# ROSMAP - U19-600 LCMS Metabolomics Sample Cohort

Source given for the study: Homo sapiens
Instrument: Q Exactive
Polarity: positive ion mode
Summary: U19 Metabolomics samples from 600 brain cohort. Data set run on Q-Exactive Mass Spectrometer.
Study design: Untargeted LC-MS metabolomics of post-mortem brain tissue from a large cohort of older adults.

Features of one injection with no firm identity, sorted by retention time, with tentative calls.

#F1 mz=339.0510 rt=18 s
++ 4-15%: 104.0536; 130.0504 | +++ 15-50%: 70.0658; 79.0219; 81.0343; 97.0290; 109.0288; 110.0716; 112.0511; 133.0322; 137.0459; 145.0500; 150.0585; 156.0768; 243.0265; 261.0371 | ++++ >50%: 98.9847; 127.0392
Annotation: Low-mass fragments fit 145.0500 C6H9O4+, 137.0459 C5H5N4O+, 130.0504 C5H8NO3+, 127.0392 C6H7O3+, 112.0511 C4H6N3O+, 110.0716 C5H8N3+, 109.0288 C6H5O2+, 97.0290 C5H5O2+. Often a marker: 110.0716 (histidine immonium); isomers are possible.

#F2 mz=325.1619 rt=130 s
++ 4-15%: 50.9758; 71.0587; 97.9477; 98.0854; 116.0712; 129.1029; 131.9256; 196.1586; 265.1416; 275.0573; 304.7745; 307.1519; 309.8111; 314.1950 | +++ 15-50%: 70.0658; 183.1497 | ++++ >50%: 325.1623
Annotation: Mass differences fit H2O to 307.1519, C2H4O2 to 265.1416. Low-mass fragments fit 129.1029 C6H13N2O+, 116.0712 C5H10NO2+.

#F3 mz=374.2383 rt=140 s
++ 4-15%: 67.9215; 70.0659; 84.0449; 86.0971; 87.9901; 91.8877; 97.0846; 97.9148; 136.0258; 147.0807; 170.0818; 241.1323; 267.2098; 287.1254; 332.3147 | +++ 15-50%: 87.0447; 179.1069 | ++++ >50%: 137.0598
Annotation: Low-mass fragments fit 170.0818 C8H12NO3+, 147.0807 C10H11O+, 87.0447 C4H7O2+, 86.0971 C5H12N+, 84.0449 C4H6NO+.

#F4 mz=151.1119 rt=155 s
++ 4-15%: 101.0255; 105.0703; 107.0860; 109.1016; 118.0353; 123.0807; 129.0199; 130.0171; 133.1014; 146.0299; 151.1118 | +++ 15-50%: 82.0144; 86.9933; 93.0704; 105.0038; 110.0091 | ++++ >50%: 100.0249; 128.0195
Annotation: The ion is C10H15O+. Some main peaks are unassigned, so the spectrum may be mixed.

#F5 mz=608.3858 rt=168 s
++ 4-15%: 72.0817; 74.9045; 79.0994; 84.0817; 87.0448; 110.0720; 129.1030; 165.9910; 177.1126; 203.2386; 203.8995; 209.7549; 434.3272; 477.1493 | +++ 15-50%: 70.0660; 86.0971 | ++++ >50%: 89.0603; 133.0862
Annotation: [M+NH4]+ of C26H54O14, probably HO-PEG13-OH, OCCOCCOCCOCCOCCOCCOCCOCCOCCOCCOCCOCCOCCO.
Assigned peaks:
87.0448 = C4H7O2+
89.0603 = C4H9O2+ (piece *CCOCCO)
133.0862 = C6H13O3+ (piece *CCOCCOCCO)
177.1126 = C8H17O4+ (piece *CCOCCOCCOCCO)
Structure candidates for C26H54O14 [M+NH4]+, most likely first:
HO-PEG13-OH, OCCOCCOCCOCCOCCOCCOCCOCCOCCOCCOCCOCCOCCO (82%)
not listed (18%)

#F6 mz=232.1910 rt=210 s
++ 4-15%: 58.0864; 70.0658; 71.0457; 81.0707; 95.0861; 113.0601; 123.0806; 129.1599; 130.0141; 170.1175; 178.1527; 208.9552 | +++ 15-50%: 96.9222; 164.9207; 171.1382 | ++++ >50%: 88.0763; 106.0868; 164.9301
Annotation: C12H26NO3+; most likely C12H25NO3 as [M+H]+. No structure assigned.
Assigned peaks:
70.0658 = C4H8N+ loss of C8H18O3
81.0707 = C6H9+ loss of C6H17NO3
88.0763 = C4H10NO+ loss of C8H16O2
95.0861 = C7H11+ loss of C5H15NO3
106.0868 = C4H12NO2+ loss of C8H14O
113.0601 = C6H9O2+ loss of C6H17NO
123.0806 = C8H11O+ loss of C4H15NO2
170.1175 = C9H16NO2+ loss of C3H10O
171.1382 = C10H19O2+ loss of C2H7NO
Structure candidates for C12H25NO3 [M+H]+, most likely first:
N,N-bis(2-hydroxyethyl)octanamide, CCCCCCCC(=O)N(CCO)CCO (39%)
not listed (61%)

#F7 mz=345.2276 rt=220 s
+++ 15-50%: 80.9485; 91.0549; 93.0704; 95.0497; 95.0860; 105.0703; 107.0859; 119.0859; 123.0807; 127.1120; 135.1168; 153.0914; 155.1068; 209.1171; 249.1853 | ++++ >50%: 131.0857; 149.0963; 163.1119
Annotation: Tentative composition C18H33O6+.
Assigned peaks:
91.0549 = C7H7+
93.0704 = C7H9+
95.0497 = C6H7O+
95.0860 = C7H11+
105.0703 = C8H9+
107.0859 = C8H11+
119.0859 = C9H11+
123.0807 = C8H11O+
127.1120 = C8H15O+
131.0857 = C10H11+
135.1168 = C10H15+
149.0963 = C10H13O+ loss of C8H20O5
153.0914 = C9H13O2+ loss of C9H20O4
155.1068 = C9H15O2+ loss of C9H18O4
163.1119 = C11H15O+ loss of C7H18O5
249.1853 = C16H25O2+ loss of C2H8O4

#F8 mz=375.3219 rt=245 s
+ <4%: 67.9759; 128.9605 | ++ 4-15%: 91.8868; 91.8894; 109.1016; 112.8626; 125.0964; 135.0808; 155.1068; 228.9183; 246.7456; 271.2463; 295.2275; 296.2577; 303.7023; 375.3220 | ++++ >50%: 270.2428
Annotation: Low-mass fragments fit 155.1068 C9H15O2+, 135.0808 C9H11O+, 125.0964 C8H13O+, 109.1016 C8H13+.

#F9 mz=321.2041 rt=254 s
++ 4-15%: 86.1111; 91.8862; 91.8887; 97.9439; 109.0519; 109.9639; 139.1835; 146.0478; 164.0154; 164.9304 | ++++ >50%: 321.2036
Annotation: The ion is C17H30NaO4+. This ion alone may not settle the call.

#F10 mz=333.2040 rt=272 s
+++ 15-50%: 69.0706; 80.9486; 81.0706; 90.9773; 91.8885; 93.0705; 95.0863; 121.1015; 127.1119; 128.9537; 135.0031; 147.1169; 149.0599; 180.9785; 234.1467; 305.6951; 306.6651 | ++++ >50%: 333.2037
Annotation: The ion is C18H30NaO4+. This ion alone may not settle the call.

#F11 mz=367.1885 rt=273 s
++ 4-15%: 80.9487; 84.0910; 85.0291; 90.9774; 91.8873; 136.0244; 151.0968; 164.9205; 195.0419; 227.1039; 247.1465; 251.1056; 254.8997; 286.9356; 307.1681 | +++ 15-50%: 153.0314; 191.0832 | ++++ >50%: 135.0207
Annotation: Tentative composition C18H32KO5+. This ion alone may not settle the call.
Assigned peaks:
85.0291 = C4H5O2+
135.0207 = C6H8KO+
151.0968 = C6H15O4+
153.0314 = C6H10KO2+
191.0832 = C10H16KO+ loss of C8H16O4
195.0419 = C8H12KO3+ loss of C10H20O2
247.1465 = C14H24KO+ loss of C4H8O4
251.1056 = C12H20KO3+ loss of C6H12O2
307.1681 = C16H28KO3+ loss of C2H4O2

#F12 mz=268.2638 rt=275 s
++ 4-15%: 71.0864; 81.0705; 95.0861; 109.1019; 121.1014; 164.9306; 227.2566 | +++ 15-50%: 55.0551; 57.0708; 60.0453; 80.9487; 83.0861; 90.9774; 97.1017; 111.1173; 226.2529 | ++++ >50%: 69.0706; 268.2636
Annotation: C17H34NO+; most likely C17H33NO as [M+H]+. No structure assigned.
Assigned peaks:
55.0551 = C4H7+
57.0708 = C4H9+
60.0453 = C2H6NO+
69.0706 = C5H9+ loss of C12H25NO
71.0864 = C5H11+ loss of C12H23NO
81.0705 = C6H9+ loss of C11H25NO
83.0861 = C6H11+ loss of C11H23NO
95.0861 = C7H11+ loss of C10H23NO
97.1017 = C7H13+ loss of C10H21NO
109.1019 = C8H13+ loss of C9H21NO
111.1173 = C8H15+ loss of C9H19NO
121.1014 = C9H13+ loss of C8H21NO
226.2529 = C15H32N+ loss of C2H2O
268.2636 = precursor

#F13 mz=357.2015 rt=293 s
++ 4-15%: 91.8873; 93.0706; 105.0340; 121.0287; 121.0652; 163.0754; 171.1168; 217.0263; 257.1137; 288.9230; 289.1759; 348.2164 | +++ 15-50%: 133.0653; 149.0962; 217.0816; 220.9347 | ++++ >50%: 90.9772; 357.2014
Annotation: Low-mass fragments fit 149.0962 C10H13O+, 121.0652 C8H9O+, 93.0706 C7H9+.

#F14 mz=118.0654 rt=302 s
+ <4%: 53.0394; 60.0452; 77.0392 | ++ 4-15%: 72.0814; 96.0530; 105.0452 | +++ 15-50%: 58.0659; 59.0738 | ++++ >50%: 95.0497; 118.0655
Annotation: The ion is C8H8N+.

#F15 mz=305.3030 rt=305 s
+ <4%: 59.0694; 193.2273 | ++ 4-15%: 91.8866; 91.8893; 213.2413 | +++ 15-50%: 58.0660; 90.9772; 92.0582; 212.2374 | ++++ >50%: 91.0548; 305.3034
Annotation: C21H38N+; most likely C21H38N as [M]+. No structure assigned. Class: Benzene and substituted derivatives. What was isolated is the M+1 isotope of that ion.

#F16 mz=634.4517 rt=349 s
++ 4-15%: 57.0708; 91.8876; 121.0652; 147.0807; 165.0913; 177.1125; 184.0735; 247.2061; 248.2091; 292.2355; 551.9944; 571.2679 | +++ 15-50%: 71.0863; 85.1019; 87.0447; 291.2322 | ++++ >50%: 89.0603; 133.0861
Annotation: [M+NH4]+ of C33H60O10; best candidate, uncertain: Nonoxynol-9, CCCCCCCCCc1ccc(OCCOCCOCCOCCOCCOCCOCCOCCOCCO)cc1.
Assigned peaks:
57.0708 = C4H9+
71.0863 = C5H11+
85.1019 = C6H13+
87.0447 = C4H7O2+
89.0603 = C4H9O2+
121.0652 = C8H9O+
133.0861 = C6H13O3+
147.0807 = C10H11O+
165.0913 = C10H13O2+
177.1125 = C8H17O4+
247.2061 = C17H27O+
291.2322 = C19H31O2+
Structure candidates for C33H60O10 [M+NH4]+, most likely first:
Nonoxynol-9, CCCCCCCCCc1ccc(OCCOCCOCCOCCOCCOCCOCCOCCOCCO)cc1 (51%)
CCCCCCC(C)(C)c1ccc(OCCOCCOCCOCCOCCOCCOCCOCCOCCO)cc1 (8%)
CCC(C)CC(C)(CC)c1ccc(OCCOCCOCCOCCOCCOCCOCCOCCOCCO)cc1 (6%)
CCC(C)CCC(CC)c1ccc(OCCOCCOCCOCCOCCOCCOCCOCCOCCO)cc1 (6%)
not listed (29%)

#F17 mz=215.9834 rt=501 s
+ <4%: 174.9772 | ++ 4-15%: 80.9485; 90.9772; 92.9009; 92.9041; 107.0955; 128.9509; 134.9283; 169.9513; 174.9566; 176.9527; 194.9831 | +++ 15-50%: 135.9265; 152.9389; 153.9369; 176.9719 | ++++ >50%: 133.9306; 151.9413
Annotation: Reads as inorganic or metal-containing ion.
